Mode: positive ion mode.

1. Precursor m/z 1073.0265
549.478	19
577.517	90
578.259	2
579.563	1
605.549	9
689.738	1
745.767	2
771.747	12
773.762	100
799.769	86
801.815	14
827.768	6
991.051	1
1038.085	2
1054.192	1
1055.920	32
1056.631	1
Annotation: Best ion formula, uncertain: C69H134NO6+. Elutes at 1893 s.

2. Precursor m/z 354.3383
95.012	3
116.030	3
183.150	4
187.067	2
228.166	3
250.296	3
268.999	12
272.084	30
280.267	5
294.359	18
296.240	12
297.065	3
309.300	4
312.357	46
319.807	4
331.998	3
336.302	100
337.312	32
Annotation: The ion is C22H44NO2+. Elutes at 1896 s.

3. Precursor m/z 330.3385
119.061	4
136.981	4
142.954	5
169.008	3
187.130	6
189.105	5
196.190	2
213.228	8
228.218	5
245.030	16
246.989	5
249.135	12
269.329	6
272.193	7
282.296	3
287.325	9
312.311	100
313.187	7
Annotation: Best ion formula, uncertain: C20H44NO2+. Some main peaks are unassigned, so the spectrum may be mixed. Elutes at 1897 s.

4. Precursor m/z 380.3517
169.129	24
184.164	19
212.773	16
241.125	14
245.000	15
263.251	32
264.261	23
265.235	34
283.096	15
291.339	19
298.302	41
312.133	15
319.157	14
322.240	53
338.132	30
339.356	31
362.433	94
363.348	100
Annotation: Best ion formula, uncertain: C22H47NNaO2+. Another ion of the same compound would help confirm this. Elutes at 1900 s.

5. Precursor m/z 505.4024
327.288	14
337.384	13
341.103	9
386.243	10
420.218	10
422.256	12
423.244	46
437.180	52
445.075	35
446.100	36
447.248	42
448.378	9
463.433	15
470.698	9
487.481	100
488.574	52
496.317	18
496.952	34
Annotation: Best ion formula, uncertain: C30H53N2O4+. This scan alone may not settle the call. Some main peaks are unassigned, so the spectrum may be mixed. Elutes at 1901 s.

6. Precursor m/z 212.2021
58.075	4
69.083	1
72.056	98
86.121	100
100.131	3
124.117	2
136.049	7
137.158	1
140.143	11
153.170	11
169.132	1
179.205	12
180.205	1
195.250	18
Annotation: Best ion formula, uncertain: C13H26NO+. This scan alone may not settle the call. Some main peaks are unassigned, so the spectrum may be mixed. Elutes at 1907 s.

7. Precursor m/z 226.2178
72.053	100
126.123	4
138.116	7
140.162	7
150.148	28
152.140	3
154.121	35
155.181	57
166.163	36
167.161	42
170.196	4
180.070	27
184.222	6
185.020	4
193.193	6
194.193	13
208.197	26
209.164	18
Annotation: Best ion formula, uncertain: C14H28NO+. This scan alone may not settle the call. Some main peaks are unassigned, so the spectrum may be mixed. Elutes at 1909 s.

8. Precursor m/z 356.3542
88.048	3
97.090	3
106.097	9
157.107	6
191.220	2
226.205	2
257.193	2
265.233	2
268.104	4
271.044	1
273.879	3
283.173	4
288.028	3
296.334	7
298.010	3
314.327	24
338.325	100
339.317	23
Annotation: The ion is C22H46NO2+. Some main peaks are unassigned, so the spectrum may be mixed. Elutes at 1911 s.

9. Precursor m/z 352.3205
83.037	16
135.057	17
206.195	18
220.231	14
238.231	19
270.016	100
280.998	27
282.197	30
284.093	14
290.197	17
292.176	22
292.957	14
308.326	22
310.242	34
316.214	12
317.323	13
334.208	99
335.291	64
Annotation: Best ion formula, uncertain: C20H43NNaO2+. Another ion of the same compound would help confirm this. Some main peaks are unassigned, so the spectrum may be mixed. Elutes at 1922 s.

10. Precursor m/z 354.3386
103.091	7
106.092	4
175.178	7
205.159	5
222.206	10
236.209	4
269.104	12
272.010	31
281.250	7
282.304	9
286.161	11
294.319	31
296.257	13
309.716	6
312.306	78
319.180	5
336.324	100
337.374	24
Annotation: Best ion formula, uncertain: C22H44NO2+. Some main peaks are unassigned, so the spectrum may be mixed. Elutes at 1925 s.

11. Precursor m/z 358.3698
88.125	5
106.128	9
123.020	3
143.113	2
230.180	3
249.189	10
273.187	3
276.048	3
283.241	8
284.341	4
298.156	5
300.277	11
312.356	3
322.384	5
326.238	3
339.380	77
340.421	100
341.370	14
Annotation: Best ion formula, uncertain: C22H48NO2+. Some main peaks are unassigned, so the spectrum may be mixed. Elutes at 1931 s.

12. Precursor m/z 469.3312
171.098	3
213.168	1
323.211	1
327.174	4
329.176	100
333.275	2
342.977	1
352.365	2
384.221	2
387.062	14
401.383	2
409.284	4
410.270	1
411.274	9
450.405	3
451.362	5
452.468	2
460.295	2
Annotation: Best ion formula, uncertain: C28H46NaO4+. This scan alone may not settle the call. Some main peaks are unassigned, so the spectrum may be mixed. Elutes at 1936 s.

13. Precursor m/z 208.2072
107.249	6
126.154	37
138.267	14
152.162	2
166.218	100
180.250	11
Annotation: Best ion formula, uncertain: C14H26N+. Some main peaks are unassigned, so the spectrum may be mixed. Elutes at 1943 s.

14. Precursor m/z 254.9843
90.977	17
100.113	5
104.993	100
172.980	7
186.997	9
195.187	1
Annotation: Reads as salt cluster ion (C5H7O6Na4+). Elutes at 1944 s.

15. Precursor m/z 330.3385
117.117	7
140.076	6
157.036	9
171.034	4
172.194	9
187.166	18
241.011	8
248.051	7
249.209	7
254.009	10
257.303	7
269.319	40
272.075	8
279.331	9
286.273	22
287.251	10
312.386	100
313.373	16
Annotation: Best ion formula, uncertain: C20H44NO2+. Some main peaks are unassigned, so the spectrum may be mixed. Elutes at 1945 s.

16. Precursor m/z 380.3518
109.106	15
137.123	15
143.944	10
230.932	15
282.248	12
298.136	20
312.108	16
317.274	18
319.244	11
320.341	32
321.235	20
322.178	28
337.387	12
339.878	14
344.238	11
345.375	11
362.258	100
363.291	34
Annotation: Best ion formula, uncertain: C22H47NNaO2+. Another ion of the same compound would help confirm this. Some main peaks are unassigned, so the spectrum may be mixed. Elutes at 1948 s.

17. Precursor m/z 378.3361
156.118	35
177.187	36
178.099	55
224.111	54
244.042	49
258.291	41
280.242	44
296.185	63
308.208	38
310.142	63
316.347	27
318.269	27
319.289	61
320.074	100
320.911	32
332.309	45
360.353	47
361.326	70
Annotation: The ion is C22H45NNaO2+. Another ion of the same compound would help confirm this. Some main peaks are unassigned, so the spectrum may be mixed. Elutes at 1952 s.

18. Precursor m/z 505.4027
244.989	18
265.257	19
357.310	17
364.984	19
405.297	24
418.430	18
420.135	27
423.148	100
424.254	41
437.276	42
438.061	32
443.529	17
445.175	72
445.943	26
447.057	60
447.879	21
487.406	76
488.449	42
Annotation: Best ion formula, uncertain: C30H53N2O4+. This scan alone may not settle the call. Some main peaks are unassigned, so the spectrum may be mixed. Elutes at 1959 s.

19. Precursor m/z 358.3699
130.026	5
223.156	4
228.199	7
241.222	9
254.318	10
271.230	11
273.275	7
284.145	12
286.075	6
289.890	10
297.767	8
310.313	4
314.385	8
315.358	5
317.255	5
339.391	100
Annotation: Best ion formula, uncertain: C22H48NO2+. Elutes at 1960 s.

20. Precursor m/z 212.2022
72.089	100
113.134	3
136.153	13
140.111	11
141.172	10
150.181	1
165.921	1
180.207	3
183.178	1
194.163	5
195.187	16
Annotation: Best ion formula, uncertain: C13H26NO+. Some main peaks are unassigned, so the spectrum may be mixed. Elutes at 1965 s.

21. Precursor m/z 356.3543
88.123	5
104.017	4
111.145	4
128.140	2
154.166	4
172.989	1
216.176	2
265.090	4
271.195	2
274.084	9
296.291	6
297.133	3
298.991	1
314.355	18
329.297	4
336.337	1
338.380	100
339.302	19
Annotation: The ion is C22H46NO2+. Some main peaks are unassigned, so the spectrum may be mixed. Elutes at 1969 s.

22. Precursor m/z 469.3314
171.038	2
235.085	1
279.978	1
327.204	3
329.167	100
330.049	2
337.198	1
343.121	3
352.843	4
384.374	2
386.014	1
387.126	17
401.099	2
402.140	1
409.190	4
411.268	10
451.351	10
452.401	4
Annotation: Best ion formula, uncertain: C28H46NaO4+. This scan alone may not settle the call. Some main peaks are unassigned, so the spectrum may be mixed. Elutes at 1985 s.

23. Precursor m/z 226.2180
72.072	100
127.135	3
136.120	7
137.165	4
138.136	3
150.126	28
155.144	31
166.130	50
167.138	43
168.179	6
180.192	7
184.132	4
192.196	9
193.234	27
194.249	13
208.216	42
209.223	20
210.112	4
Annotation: Best ion formula, uncertain: C14H28NO+. This scan alone may not settle the call. Some main peaks are unassigned, so the spectrum may be mixed. Elutes at 1987 s.

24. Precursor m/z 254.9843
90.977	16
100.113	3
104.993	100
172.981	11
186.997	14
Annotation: Reads as salt cluster ion (C5H7O6Na4+). Elutes at 1988 s.

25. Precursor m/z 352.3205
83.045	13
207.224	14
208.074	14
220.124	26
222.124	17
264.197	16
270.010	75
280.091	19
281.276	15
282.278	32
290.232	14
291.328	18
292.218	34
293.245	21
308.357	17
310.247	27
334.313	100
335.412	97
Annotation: Best ion formula, uncertain: C20H43NNaO2+. Another ion of the same compound would help confirm this. Some main peaks are unassigned, so the spectrum may be mixed. Elutes at 1990 s.

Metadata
Sample origin: Homo sapiens
Mass spectrometer: LTQ Orbitrap Velos
Preparation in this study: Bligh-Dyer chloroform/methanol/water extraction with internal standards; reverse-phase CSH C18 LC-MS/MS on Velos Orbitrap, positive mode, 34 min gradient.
Strain: HEK293T
Material: cells
Treatment: viral protein M plasmid
Time: 48 h
Study: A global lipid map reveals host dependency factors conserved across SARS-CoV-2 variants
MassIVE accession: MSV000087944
